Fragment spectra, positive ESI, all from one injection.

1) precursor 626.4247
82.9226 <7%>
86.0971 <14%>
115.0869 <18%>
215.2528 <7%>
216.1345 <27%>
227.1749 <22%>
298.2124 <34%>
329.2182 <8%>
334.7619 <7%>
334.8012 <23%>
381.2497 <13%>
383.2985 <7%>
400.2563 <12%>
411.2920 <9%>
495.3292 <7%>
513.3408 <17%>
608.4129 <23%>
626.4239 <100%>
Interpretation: Ion C30H56N7O7+, likely [M+H]+ of C30H55N7O7; structure open. Likely class: Carboxylic acids and derivatives. (p = 0.88). RT 309 s.
Fragment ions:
  626.4239: C30H56N7O7+ (precursor)
  608.4129: C30H54N7O6+ loss of H2O
  513.3408: C24H45N6O6+ loss of C6H11NO
  495.3292: C24H43N6O5+ loss of C6H13NO2
  411.2920: C16H39N6O6+
  400.2563: C18H34N5O5+
  383.2985: C15H39N6O5+
  381.2497: C19H33N4O4+
  329.2182: C15H29N4O4+
  298.2124: C15H28N3O3+
  227.1749: C12H23N2O2+
  216.1345: C9H18N3O3+
  115.0869: C5H11N2O+
  86.0971: C5H12N+

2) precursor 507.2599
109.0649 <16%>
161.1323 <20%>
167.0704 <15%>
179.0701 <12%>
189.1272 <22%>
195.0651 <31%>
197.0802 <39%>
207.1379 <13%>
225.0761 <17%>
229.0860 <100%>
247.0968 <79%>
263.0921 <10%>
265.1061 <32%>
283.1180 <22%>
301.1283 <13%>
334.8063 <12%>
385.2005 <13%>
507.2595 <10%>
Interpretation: Candidate ion formulas, none certain: C27H39O9+ (score 0.52, explains 90%). Assuming C27H39O9+: peaks explained: 385.2005 C23H29O5+, 301.1283 C14H21O7+, 283.1180 C14H19O6+, 265.1061 C14H17O5+, 263.0921 C14H15O5+, 247.0968 C14H15O4+, 229.0860 C14H13O3+, 225.0761 C11H13O5+, 207.1379 C13H19O2+, 197.0802 C10H13O4+, 195.0651 C10H11O4+, 189.1272 C13H17O+, 179.0701 C10H11O3+, 167.0704 C9H11O3+, 161.1323 C12H17+, 109.0649 C7H9O+. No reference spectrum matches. RT 322 s.

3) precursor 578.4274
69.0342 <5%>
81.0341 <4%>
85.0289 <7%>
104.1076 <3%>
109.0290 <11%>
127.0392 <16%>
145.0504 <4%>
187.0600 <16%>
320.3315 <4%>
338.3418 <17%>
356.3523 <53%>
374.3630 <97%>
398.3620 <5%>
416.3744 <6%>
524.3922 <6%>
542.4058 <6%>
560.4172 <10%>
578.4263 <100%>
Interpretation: Losses from the precursor: H2O to 560.4172. Candidate ion formulas, none certain: C30H60NO9+ (score 0.83, explains 100%). The first would be C30H59NO9 as [M+H]+. Assuming C30H60NO9+: main product ions: 560.4172 C30H58NO8+, 542.4058 C30H56NO7+, 416.3744 C24H50NO4+, 398.3620 C24H48NO3+, 374.3630 C22H48NO3+, 356.3523 C22H46NO2+, 338.3418 C22H44NO+, 187.0600 C8H11O5+, 127.0392 C6H7O3+, 109.0290 C6H5O2+, 85.0289 C4H5O2+, 81.0341 C5H5O+, 69.0342 C4H5O+. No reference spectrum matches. RT 368 s.

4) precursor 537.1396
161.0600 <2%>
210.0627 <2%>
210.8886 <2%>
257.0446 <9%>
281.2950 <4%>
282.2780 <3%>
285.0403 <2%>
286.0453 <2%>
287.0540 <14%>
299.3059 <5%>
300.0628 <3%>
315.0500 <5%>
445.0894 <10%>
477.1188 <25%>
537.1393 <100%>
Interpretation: Best ion formula, uncertain: C26H26NaO11+. Another ion of the same compound would help confirm this. (p = 0.52). RT 444 s.
Fragment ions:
  537.1393: C26H26NaO11+ (precursor)
  477.1188: C26H21O9+ loss of H5NaO2
  445.0894: C23H18NaO8+ loss of C3H8O3
  315.0500: C16H11O7+
  300.0628: C16H12O6+•
  285.0403: C15H9O6+
  257.0446: C14H9O5+
  161.0600: C10H9O2+

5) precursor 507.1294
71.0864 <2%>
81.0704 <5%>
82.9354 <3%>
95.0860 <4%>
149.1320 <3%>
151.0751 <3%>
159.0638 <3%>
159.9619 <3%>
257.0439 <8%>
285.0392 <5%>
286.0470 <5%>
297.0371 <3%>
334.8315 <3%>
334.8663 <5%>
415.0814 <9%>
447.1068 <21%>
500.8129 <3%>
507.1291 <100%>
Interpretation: By mass alone: 149.1320 C11H17+, 95.0860 C7H11+, 81.0704 C6H9+, 71.0864 C5H11+. Candidate ion formulas, none certain: C22H28NaO10S+ (score 0.13, explains 74%). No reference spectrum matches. RT 448 s.

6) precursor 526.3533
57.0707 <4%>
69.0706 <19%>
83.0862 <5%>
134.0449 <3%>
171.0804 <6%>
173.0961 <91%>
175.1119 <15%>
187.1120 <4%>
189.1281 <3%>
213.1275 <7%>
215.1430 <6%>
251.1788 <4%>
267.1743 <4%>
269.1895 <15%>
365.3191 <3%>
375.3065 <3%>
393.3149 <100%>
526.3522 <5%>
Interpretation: Best ion formula, uncertain: C32H48NO5+. (p = 0.51). RT 453 s.
Fragment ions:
  526.3522: C32H48NO5+ (precursor)
  393.3149: C28H41O+ loss of C4H7NO4
  269.1895: C19H25O+
  267.1743: C19H23O+
  215.1430: C15H19O+
  213.1275: C15H17O+
  187.1120: C13H15O+
  175.1119: C12H15O+
  173.0961: C12H13O+
  171.0804: C12H11O+
  83.0862: C6H11+
  69.0706: C5H9+
  57.0707: C4H9+

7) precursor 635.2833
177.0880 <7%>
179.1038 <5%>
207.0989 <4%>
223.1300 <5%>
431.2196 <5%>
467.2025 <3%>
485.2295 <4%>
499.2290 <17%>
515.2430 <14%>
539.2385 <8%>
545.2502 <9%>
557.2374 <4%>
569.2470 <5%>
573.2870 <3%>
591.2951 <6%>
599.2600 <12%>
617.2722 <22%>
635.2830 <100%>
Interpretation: Best ion formula, uncertain: C34H44NaO10+. (p = 0.83). RT 457 s.
Fragment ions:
  635.2830: C34H44NaO10+ (precursor)
  617.2722: C34H42NaO9+ loss of H2O
  591.2951: C33H44NaO8+ loss of CO2
  557.2374: C28H38NaO10+ loss of C6H6
  545.2502: C31H38NaO7+ loss of C3H6O3
  499.2290: C26H36NaO8+ loss of C8H8O2
  485.2295: C29H34NaO5+ loss of C5H10O5
  467.2025: C25H32NaO7+ loss of C9H12O3
  431.2196: C26H32NaO4+
  223.1300: C11H20NaO3+
  207.0989: C10H16NaO3+
  179.1038: C9H16NaO2+
  177.0880: C9H14NaO2+

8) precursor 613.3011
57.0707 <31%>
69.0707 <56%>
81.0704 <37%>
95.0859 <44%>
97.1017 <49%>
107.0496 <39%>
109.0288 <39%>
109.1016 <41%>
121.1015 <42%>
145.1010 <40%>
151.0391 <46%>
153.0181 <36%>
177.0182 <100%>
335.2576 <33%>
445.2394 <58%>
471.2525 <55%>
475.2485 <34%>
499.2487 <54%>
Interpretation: Ion C34H45O10+, likely [M+H]+ of C34H44O10; structure open. (p = 0.75). RT 457 s.
Fragment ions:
  499.2487: C32H35O5+ loss of C2H10O5
  475.2485: C30H35O5+ loss of C4H10O5
  471.2525: C31H35O4+ loss of C3H10O6
  445.2394: C29H33O4+ loss of C5H12O6
  335.2576: C21H35O3+
  177.0182: C9H5O4+
  153.0181: C7H5O4+
  151.0391: C8H7O3+
  145.1010: C11H13+
  121.1015: C9H13+
  109.1016: C8H13+
  109.0288: C6H5O2+
  107.0496: C7H7O+
  97.1017: C7H13+
  95.0859: C7H11+
  81.0704: C6H9+
  69.0707: C5H9+
  57.0707: C4H9+
Chance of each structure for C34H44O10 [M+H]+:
  Iso-D8646-2-6, CCC(C)CC(C)C=C(C=C(C)C=CC=CC=CC=CC=Cc1cc(O)c(C2OC(CO)C(O)C(O)C2O)c(=O)o1)C(=O)O, p=0.26
  Orevactaene, CCC(C)CC(C)C=C(C=C(C)C=CC=CC=CC=CC=Cc1cc2c(c(=O)o1)C(O)C(O)C(C(O)C(O)CO)O2)C(=O)O, p=0.08
  not listed, p=0.66

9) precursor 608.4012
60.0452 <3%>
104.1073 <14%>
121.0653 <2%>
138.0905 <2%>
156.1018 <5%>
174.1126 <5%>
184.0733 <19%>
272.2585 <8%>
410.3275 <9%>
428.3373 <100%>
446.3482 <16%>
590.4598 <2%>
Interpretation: Losses from the precursor: C6H10O5 to 446.3482, C6H12O6 to 428.3373. Candidate ion formulas, none certain: C30H58NO11+ (score 0.59, explains 84%). Assuming C30H58NO11+: fragments: 446.3482 C24H48NO6+, 428.3373 C24H46NO5+, 410.3275 C24H44NO4+, 272.2585 C16H34NO2+, 174.1126 C8H16NO3+, 156.1018 C8H14NO2+. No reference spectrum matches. RT 461 s.

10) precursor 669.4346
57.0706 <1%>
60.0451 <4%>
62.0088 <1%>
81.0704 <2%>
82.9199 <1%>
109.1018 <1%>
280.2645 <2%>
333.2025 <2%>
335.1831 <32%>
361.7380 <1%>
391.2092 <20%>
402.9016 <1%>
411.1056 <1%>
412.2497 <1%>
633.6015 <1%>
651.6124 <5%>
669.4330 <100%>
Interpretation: Best ion formula, uncertain: C38H62NaO8+. (p = 0.57). RT 481 s.
Fragment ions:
  669.4330: C38H62NaO8+ (precursor)
  391.2092: C20H32NaO6+
  335.1831: C17H28NaO5+
  333.2025: C18H30NaO4+
  81.0704: C6H9+

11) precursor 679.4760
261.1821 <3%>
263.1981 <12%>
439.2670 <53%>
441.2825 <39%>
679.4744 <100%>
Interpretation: Ion C37H68NaO9+, likely [M+Na]+ of C37H68O9; structure open. (p = 0.75). RT 487 s.
Fragment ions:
  679.4744: C37H68NaO9+ (precursor)
  441.2825: C22H42NaO7+
  439.2670: C22H40NaO7+
  263.1981: C15H28NaO2+
  261.1821: C15H26NaO2+

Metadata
Organism or sample type: Cirsium pitcheri
Instrument: Orbitrap Fusion
Sample metadata: setting: botanical garden, adult live plants; material: flower
Data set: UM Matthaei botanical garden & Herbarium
